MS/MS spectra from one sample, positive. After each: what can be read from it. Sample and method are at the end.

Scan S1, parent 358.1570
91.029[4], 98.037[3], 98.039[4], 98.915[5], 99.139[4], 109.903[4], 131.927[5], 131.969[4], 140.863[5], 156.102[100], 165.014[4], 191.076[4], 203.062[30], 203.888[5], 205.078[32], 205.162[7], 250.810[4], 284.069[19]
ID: Low-mass fragments fit 156.102 C8H14NO2+. Ranked ion formulas (unconfirmed): C20H25NO3P+ 0.16. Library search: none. Eluted at 364 s.

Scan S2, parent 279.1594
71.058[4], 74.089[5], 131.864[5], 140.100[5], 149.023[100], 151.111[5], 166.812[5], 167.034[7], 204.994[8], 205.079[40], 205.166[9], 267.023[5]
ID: Likely formula C16H22O4 ([M+H]+, ion C16H23O4+). This scan alone may not settle the call. Eluted at 381 s.
Ranked candidates for C16H22O4 [M+H]+: Dibutyl phthalate, CCCCOC(=O)c1ccccc1C(=O)OCCCC (0.25) | Diisobutyl phthalate, CC(C)COC(=O)c1ccccc1C(=O)OCC(C)C (0.08) | di-sec-butyl phthalate, CCC(C)OC(=O)c1ccccc1C(=O)OC(C)CC (0.03) | MEHP, CCCCC(CC)COC(=O)c1ccccc1C(=O)O (0.03) | none of these (0.61)
Peaks: 167.034 = C8H7O4+ | 151.111 = C10H15O+ | 149.023 = C8H5O3+

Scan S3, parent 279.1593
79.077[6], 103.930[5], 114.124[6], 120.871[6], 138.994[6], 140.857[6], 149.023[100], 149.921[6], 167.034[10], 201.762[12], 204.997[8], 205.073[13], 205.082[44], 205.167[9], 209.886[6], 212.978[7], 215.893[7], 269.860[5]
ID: Tentatively Dibutyl phthalate, CCCCOC(=O)c1ccccc1C(=O)OCCCC or a related isomer (C16H22O4, [M+H]+). Eluted at 420 s.
Ranked candidates for C16H22O4 [M+H]+: Dibutyl phthalate, CCCCOC(=O)c1ccccc1C(=O)OCCCC (0.29) | Diisobutyl phthalate, CC(C)COC(=O)c1ccccc1C(=O)OCC(C)C (0.03) | none of these (0.68)
Peaks: 167.034 = C8H7O4+ | 149.023 = C8H5O3+

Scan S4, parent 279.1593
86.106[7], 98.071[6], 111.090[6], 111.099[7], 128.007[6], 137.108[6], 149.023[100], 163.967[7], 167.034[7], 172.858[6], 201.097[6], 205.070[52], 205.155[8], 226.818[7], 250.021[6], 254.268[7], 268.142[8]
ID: Tentatively Dibutyl phthalate, CCCCOC(=O)c1ccccc1C(=O)OCCCC or a related isomer (C16H22O4, [M+H]+). This scan alone may not settle the call. Eluted at 485 s.
Ranked candidates for C16H22O4 [M+H]+: Dibutyl phthalate, CCCCOC(=O)c1ccccc1C(=O)OCCCC (0.31) | Butyl isobutyl phthalate, CCCCOC(=O)c1ccccc1C(=O)OCC(C)C (0.07) | Diisobutyl phthalate, CC(C)COC(=O)c1ccccc1C(=O)OCC(C)C (0.03) | none of these (0.59)
Peaks: 167.034 = C8H7O4+ | 149.023 = C8H5O3+

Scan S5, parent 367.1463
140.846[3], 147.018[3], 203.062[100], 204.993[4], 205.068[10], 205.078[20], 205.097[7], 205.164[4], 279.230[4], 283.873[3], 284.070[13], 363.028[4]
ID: Ranked ion formulas (unconfirmed): C18H21F2N2O4+ 0.09. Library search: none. Eluted at 555 s.

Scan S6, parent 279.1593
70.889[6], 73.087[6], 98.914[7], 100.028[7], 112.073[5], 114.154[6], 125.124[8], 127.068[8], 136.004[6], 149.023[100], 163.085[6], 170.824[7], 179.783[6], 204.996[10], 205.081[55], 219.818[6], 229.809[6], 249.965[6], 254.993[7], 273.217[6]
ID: Likely formula C16H22O4 ([M+H]+, ion C16H23O4+). Class: Benzene and substituted derivatives. This scan alone may not settle the call. Eluted at 587 s.
Ranked candidates for C16H22O4 [M+H]+: Dibutyl phthalate, CCCCOC(=O)c1ccccc1C(=O)OCCCC (0.25) | Diisobutyl phthalate, CC(C)COC(=O)c1ccccc1C(=O)OCC(C)C (0.08) | di-sec-butyl phthalate, CCC(C)OC(=O)c1ccccc1C(=O)OC(C)CC (0.03) | MEHP, CCCCC(CC)COC(=O)c1ccccc1C(=O)O (0.03) | none of these (0.61)
Peaks: 149.023 = C8H5O3+

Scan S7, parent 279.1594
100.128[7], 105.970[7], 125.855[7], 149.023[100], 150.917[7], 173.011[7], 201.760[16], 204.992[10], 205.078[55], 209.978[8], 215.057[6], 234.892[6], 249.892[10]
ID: Tentatively Dibutyl phthalate, CCCCOC(=O)c1ccccc1C(=O)OCCCC or a related isomer (C16H22O4, [M+H]+). This scan alone may not settle the call. Eluted at 656 s.
Ranked candidates for C16H22O4 [M+H]+: Dibutyl phthalate, CCCCOC(=O)c1ccccc1C(=O)OCCCC (0.24) | Diisobutyl phthalate, CC(C)COC(=O)c1ccccc1C(=O)OCC(C)C (0.03) | none of these (0.73)
Peaks: 149.023 = C8H5O3+

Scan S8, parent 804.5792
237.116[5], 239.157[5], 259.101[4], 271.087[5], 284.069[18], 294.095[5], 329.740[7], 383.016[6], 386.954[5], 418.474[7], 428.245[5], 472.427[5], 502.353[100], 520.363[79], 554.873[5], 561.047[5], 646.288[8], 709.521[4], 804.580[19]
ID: Likely formula C50H77NO7 ([M+H]+, ion C50H78NO7+). This scan alone may not settle the call. Eluted at 1073 s.
Peaks: 804.580 = precursor | 709.521 = C48H69O4+ (loss of C2H9NO3) | 520.363 = C30H50NO6+ | 502.353 = C30H48NO5+

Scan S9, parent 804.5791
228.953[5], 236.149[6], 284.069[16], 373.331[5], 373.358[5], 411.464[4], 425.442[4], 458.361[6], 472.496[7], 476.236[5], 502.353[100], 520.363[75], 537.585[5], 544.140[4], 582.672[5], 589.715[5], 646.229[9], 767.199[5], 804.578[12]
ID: Likely formula C50H77NO7 ([M+H]+, ion C50H78NO7+). Eluted at 1175 s.
Peaks: 804.578 = precursor | 520.363 = C30H50NO6+ | 502.353 = C30H48NO5+ | 373.331 = C22H45O4+ | 236.149 = C10H22NO5+

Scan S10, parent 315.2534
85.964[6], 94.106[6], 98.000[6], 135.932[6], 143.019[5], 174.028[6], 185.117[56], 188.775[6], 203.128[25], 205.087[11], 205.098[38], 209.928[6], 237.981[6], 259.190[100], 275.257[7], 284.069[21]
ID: Likely formula C18H34O4 ([M+H]+, ion C18H35O4+). Class: Fatty Acyls. This scan alone may not settle the call. Eluted at 1791 s.
Ranked candidates for C18H34O4 [M+H]+: Dibutyl sebacate, CCCCOC(=O)CCCCCCCCC(=O)OCCCC (0.23) | 1-O-butyl 10-O-(2-methylpropyl) decanedioate, CCCCOC(=O)CCCCCCCCC(=O)OCC(C)C (0.04) | bis(2-methylpropyl) decanedioate, CC(C)COC(=O)CCCCCCCCC(=O)OCC(C)C (0.03) | none of these (0.70)
Peaks: 259.190 = C14H27O4+ (loss of C4H8) | 203.128 = C10H19O4+ | 185.117 = C10H17O3+

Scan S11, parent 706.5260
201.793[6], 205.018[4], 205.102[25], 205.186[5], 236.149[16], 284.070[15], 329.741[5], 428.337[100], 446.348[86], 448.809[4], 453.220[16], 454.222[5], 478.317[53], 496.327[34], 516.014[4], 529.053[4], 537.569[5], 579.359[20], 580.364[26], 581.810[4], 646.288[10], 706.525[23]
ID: Ranked ion formulas (unconfirmed): C41H72NO8+ 0.13. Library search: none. Eluted at 1927 s.

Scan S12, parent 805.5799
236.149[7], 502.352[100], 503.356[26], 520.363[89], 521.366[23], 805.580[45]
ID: Tentative composition C50H78NO7+. Eluted at 2190 s.

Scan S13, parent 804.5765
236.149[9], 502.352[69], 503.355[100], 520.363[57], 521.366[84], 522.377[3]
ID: Ion formula C50H78NO7+; adduct and structure open. Eluted at 2229 s.

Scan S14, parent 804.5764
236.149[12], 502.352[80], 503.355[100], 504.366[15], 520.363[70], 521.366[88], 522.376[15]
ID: Ion formula C50H78NO7+; adduct and structure open. Eluted at 2263 s.

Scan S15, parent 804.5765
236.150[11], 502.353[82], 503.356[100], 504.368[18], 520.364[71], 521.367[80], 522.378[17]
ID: Ion formula C50H78NO7+; adduct and structure open. Eluted at 2265 s.
Peaks: 522.378 = C30H52NO6+ | 520.364 = C30H50NO6+ | 504.368 = C30H50NO5+ | 502.353 = C30H48NO5+ | 236.150 = C10H22NO5+

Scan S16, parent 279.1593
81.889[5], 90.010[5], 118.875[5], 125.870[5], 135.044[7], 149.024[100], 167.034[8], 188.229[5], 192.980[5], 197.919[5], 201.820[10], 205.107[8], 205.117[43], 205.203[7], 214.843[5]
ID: Likely formula C16H22O4 ([M+H]+, ion C16H23O4+). This scan alone may not settle the call. Eluted at 2359 s.
Peaks: 167.034 = C8H7O4+ | 149.024 = C8H5O3+ | 135.044 = C8H7O2+

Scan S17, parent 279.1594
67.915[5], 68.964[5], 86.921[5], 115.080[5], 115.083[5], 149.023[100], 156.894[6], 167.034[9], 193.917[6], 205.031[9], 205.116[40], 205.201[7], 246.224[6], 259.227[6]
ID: Likely formula C16H22O4 ([M+H]+, ion C16H23O4+). Class: Benzene and substituted derivatives. This scan alone may not settle the call. Eluted at 2390 s.
Peaks: 167.034 = C8H7O4+ | 149.023 = C8H5O3+

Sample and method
Sample origin: Chlorella sorokiniana
Instrument: LTQ Orbitrap
Study design: Chlorella sorokiniana cultures were extracted with different organic solvents to compare the metabolites recovered. The design compares extraction solvents with two replicate extractions each.
Preparation in this study: Microalgal cultures extracted with ethyl acetate, methanol, butanol, butanol:dichloromethane (1:1) or acetonitrile; analysed by LC-MS on an LTQ Orbitrap.
Sample: extract: butanol:dichloromethane (1:1); material: culture
Dataset: Thesis - Chapter 3: Extraction Solvent
Tags: Microalgae
